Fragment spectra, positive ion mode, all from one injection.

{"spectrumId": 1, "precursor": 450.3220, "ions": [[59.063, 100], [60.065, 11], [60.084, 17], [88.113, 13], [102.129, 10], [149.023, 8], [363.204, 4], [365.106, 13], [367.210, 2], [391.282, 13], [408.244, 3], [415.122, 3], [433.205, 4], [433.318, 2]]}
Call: Fragments with one fitting formula: 102.129 C6H16N+, 88.113 C5H14N+. No confident formula. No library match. Observed at 900 s.

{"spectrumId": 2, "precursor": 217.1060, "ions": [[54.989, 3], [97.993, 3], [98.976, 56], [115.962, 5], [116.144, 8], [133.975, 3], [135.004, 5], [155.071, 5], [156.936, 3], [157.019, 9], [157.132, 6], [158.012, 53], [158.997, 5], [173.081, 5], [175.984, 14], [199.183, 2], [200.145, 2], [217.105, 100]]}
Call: Fragments with one fitting formula: 155.071 C8H11O3+. No confident formula. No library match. Observed at 989 s.

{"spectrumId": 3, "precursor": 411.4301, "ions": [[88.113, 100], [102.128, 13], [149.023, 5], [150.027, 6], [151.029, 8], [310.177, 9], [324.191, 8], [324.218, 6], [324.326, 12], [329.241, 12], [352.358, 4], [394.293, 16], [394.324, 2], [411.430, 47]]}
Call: Ion C26H55N2O+, likely [M]+ of C26H55N2O; structure open. Estimated probability 0.73. Observed at 1044 s.
Peak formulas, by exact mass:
  88.113 C5H14N+
  102.128 C6H16N+
  324.326 C21H42NO+
  352.358 C23H46NO+
  411.430 precursor
Structure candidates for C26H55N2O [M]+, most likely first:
  dimethyl-[3-(octadecanoylamino)propyl]-propylazanium, CCCCCCCCCCCCCCCCCC(=O)NCCC[N+](C)(C)CCC 19%
  diethyl-methyl-[3-(octadecanoylamino)propyl]azanium, CCCCCCCCCCCCCCCCCC(=O)NCCC[N+](C)(CC)CC 16%
  CCCCCCCCCCCCCCCCCC(=O)NC(CC)[N+](C)(C)CCC (in silico) 4%
  something else 61%

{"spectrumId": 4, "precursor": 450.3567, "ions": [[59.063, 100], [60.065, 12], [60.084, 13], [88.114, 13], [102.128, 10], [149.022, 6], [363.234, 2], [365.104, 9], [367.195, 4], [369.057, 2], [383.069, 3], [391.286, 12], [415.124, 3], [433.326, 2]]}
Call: Losses from the precursor: C3H9N to 391.286. Fragments with one fitting formula: 102.128 C6H16N+. No confident formula. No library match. Observed at 926 s.

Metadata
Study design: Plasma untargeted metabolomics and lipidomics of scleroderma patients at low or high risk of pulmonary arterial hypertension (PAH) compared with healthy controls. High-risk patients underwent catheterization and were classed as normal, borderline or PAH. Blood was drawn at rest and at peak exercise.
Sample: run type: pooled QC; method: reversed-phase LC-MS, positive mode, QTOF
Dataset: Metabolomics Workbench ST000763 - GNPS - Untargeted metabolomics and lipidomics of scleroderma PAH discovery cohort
